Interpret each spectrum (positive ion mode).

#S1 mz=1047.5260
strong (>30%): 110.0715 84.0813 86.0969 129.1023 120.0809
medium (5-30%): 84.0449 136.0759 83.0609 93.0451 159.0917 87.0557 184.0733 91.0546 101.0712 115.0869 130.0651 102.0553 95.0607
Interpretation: Low-mass fragments fit 159.0917 C10H11N2+, 130.0651 C9H8N+, 120.0809 C8H10N+, 115.0869 C5H11N2O+, 110.0715 C5H8N3+, 102.0553 C4H8NO2+, 101.0712 C4H9N2O+, 95.0607 C5H7N2+, 93.0451 C5H5N2+, 91.0546 C7H7+, 87.0557 C3H7N2O+, 86.0969 C5H12N+, 84.0813 C5H10N+, 84.0449 C4H6NO+, 83.0609 C4H7N2+. Commonly read as 120.0809 (phenylalanine immonium), 110.0715 (histidine immonium), 84.0813 (lysine or pipecolate immonium), though other structures fit. Formula: undetermined. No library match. Eluted at 5.8 min.

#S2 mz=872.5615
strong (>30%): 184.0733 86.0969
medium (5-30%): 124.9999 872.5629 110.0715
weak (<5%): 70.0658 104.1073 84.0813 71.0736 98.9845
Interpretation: Low-mass fragments fit 110.0715 C5H8N3+, 86.0969 C5H12N+. Formula: undetermined. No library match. Eluted at 3.1 min.

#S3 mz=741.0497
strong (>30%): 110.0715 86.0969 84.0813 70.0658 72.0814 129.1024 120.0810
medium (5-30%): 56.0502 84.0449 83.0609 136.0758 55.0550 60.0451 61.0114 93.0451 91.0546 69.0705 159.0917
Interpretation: Low-mass fragments fit 159.0917 C10H11N2+, 120.0810 C8H10N+, 110.0715 C5H8N3+, 93.0451 C5H5N2+, 91.0546 C7H7+, 86.0969 C5H12N+, 84.0813 C5H10N+, 84.0449 C4H6NO+, 83.0609 C4H7N2+, 72.0814 C4H10N+, 70.0658 C4H8N+, 69.0705 C5H9+, 60.0451 C2H6NO+, 56.0502 C3H6N+, 55.0550 C4H7+. Commonly read as 120.0810 (phenylalanine immonium), 110.0715 (histidine immonium), 84.0813 (lysine or pipecolate immonium), though other structures fit. Formula: undetermined. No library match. Eluted at 5.7 min.

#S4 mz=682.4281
strong (>30%): 184.0733 [C5H15NO4P+] 86.0969 [C5H12N+]
medium (5-30%): 124.9999 [C2H6O4P+] 632.3909 [C32H59NO9P+ (loss of CH6O2)] 60.0815 [C3H10N+]
weak (<5%): 110.0716 70.0657 71.0734
Interpretation: Ion formula probably C33H65NO11P+. This ion alone may not settle the call. Estimated probability 0.56. Eluted at 3.0 min.

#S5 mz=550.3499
strong (>30%): 184.0734 [C5H15NO4P+] 104.1073 [C5H14NO+] 173.0808 [C8H13O4+] 85.0289 [C4H5O2+] 159.0652 [C7H11O4+] 86.0969 [C5H12N+] 71.0498 [C4H7O+]
medium (5-30%): 125.0000 [C2H6O4P+] 392.2916 [C20H43NO4P+] 99.0444 [C5H7O2+] 378.2765 [C19H41NO4P+] 57.0342 [C3H5O+] 60.0815 [C3H10N+] 98.9846 [H4O4P+] 294.3156 [C20H40N+] 69.0704 [C5H9+] 67.0549 [C5H7+] 81.0704 [C6H9+]
Interpretation: C27H53NO8P+; most likely C27H52NO8P as [M+H]+. No structure assigned. Estimated probability 0.82. Eluted at 3.1 min.

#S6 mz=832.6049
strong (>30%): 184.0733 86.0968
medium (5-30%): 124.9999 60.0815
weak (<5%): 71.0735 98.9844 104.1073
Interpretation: Low-mass fragments fit 86.0968 C5H12N+, 60.0815 C3H10N+. Formula: undetermined. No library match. Eluted at 3.5 min.

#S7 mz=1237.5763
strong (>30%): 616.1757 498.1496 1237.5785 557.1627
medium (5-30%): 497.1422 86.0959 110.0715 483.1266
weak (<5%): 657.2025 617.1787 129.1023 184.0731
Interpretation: Low-mass fragments fit 110.0715 C5H8N3+, 86.0959 C5H12N+. Formula: undetermined. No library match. Eluted at 3.1 min.

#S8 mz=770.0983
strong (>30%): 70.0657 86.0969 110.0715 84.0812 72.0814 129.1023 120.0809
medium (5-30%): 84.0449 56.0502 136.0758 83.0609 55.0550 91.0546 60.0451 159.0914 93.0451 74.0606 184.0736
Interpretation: Low-mass fragments fit 159.0914 C10H11N2+, 120.0809 C8H10N+, 110.0715 C5H8N3+, 93.0451 C5H5N2+, 91.0546 C7H7+, 86.0969 C5H12N+, 84.0812 C5H10N+, 84.0449 C4H6NO+, 83.0609 C4H7N2+, 74.0606 C3H8NO+, 72.0814 C4H10N+, 70.0657 C4H8N+, 60.0451 C2H6NO+, 56.0502 C3H6N+, 55.0550 C4H7+. Commonly read as 120.0809 (phenylalanine immonium), 110.0715 (histidine immonium), 84.0812 (lysine or pipecolate immonium), though other structures fit. Formula: undetermined. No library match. Eluted at 5.8 min.

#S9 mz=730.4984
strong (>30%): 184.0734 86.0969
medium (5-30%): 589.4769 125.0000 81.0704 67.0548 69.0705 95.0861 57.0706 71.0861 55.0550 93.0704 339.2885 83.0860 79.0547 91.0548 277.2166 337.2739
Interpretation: Formula candidates: C39H73NO9P+ 0.63; C41H68N3O8+ 0.12. Top candidate: [M+H]+ of C39H72NO9P. If C39H73NO9P+: assigned ions: 589.4769 C37H66O3P+, 339.2885 C21H39O3+, 337.2739 C21H37O3+, 277.2166 C18H29O2+, 184.0734 C5H15NO4P+, 125.0000 C2H6O4P+, 95.0861 C7H11+, 93.0704 C7H9+, 91.0548 C7H7+, 86.0969 C5H12N+, 83.0860 C6H11+, 81.0704 C6H9+, 79.0547 C6H7+, 71.0861 C5H11+, 69.0705 C5H9+, 67.0548 C5H7+, 57.0706 C4H9+, 55.0550 C4H7+. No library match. Eluted at 3.5 min.

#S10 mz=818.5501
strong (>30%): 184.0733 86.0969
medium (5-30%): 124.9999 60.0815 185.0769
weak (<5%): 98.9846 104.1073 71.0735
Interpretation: Low-mass fragments fit 86.0969 C5H12N+, 60.0815 C3H10N+. Formula: undetermined. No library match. Eluted at 3.2 min.

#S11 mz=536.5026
strong (>30%): 262.2526 [C18H32N+]
medium (5-30%): 82.0656 [C5H8N+] 518.4930 [C34H64NO2+ (loss of H2O)] 280.2629 [C18H34NO+] 67.0549 [C5H7+] 95.0862 [C7H11+] 250.2533 [C17H32N+] 81.0703 [C6H9+] 173.0808
weak (<5%): 93.0704 [C7H9+] 79.0547 [C6H7+] 264.2683 [C18H34N+] 56.0501 69.0706 55.0549
Interpretation: Tentatively the lipid Cer 34:2;O2 (C34H65NO3, [M+H]+). Estimated probability 0.51. Eluted at 3.7 min.

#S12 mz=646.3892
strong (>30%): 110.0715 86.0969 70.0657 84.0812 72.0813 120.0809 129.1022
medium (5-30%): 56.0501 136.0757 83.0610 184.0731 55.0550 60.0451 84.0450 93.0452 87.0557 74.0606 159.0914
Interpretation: Low-mass fragments fit 159.0914 C10H11N2+, 120.0809 C8H10N+, 110.0715 C5H8N3+, 93.0452 C5H5N2+, 87.0557 C3H7N2O+, 86.0969 C5H12N+, 84.0812 C5H10N+, 84.0450 C4H6NO+, 83.0610 C4H7N2+, 74.0606 C3H8NO+, 72.0813 C4H10N+, 70.0657 C4H8N+, 60.0451 C2H6NO+, 56.0501 C3H6N+, 55.0550 C4H7+. Commonly read as 120.0809 (phenylalanine immonium), 110.0715 (histidine immonium), 84.0812 (lysine or pipecolate immonium), though other structures fit. Formula: undetermined. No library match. Eluted at 5.8 min.

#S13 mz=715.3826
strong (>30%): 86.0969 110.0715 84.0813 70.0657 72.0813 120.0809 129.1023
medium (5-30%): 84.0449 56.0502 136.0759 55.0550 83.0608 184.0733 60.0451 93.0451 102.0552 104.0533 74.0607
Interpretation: Low-mass fragments fit 120.0809 C8H10N+, 110.0715 C5H8N3+, 102.0552 C4H8NO2+, 93.0451 C5H5N2+, 86.0969 C5H12N+, 84.0813 C5H10N+, 84.0449 C4H6NO+, 83.0608 C4H7N2+, 74.0607 C3H8NO+, 72.0813 C4H10N+, 70.0657 C4H8N+, 60.0451 C2H6NO+, 56.0502 C3H6N+, 55.0550 C4H7+. Commonly read as 120.0809 (phenylalanine immonium), 110.0715 (histidine immonium), 84.0813 (lysine or pipecolate immonium), though other structures fit. Formula: undetermined. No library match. Eluted at 5.7 min.

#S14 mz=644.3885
strong (>30%): 86.0969 [C5H12N+] 184.0734 585.3152 [C28H51NaO9P+ (loss of C3H9N)] 644.3882 [precursor] 461.3227 [C26H46NaO5+] 503.3726 [C29H52NaO5+] 146.9818 [C2H5NaO4P+]
medium (5-30%): 71.0497 [C4H7O+] 81.0340 [C5H5O+] 57.0706 [C4H9+] 125.0000 70.0657 [C4H8N+] 71.0861 [C5H11+] 81.0704 [C6H9+] 95.0859 [C7H11+] 67.0548 [C5H7+] 110.0712 71.0736
Interpretation: Ion formula probably C31H60NNaO9P+. This ion alone may not settle the call. Estimated probability 0.77. Eluted at 3.1 min.

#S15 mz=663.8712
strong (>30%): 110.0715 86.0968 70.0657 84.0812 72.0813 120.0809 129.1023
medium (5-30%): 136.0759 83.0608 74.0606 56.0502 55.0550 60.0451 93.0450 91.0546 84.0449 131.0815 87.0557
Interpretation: Low-mass fragments fit 131.0815 C5H11N2O2+, 120.0809 C8H10N+, 110.0715 C5H8N3+, 93.0450 C5H5N2+, 91.0546 C7H7+, 87.0557 C3H7N2O+, 86.0968 C5H12N+, 84.0812 C5H10N+, 84.0449 C4H6NO+, 83.0608 C4H7N2+, 74.0606 C3H8NO+, 72.0813 C4H10N+, 70.0657 C4H8N+, 60.0451 C2H6NO+, 56.0502 C3H6N+, 55.0550 C4H7+. Commonly read as 120.0809 (phenylalanine immonium), 110.0715 (histidine immonium), 86.0968 (leucine or isoleucine immonium), though other structures fit. Formula: undetermined. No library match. Eluted at 5.8 min.

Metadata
Organism or sample type: Golden Syrian hamster
Instrument: Q Exactive Plus
Method: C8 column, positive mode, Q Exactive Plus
Treatment: antibiotics
Health: infected with Leishmania donovani
Material: spleen
Project: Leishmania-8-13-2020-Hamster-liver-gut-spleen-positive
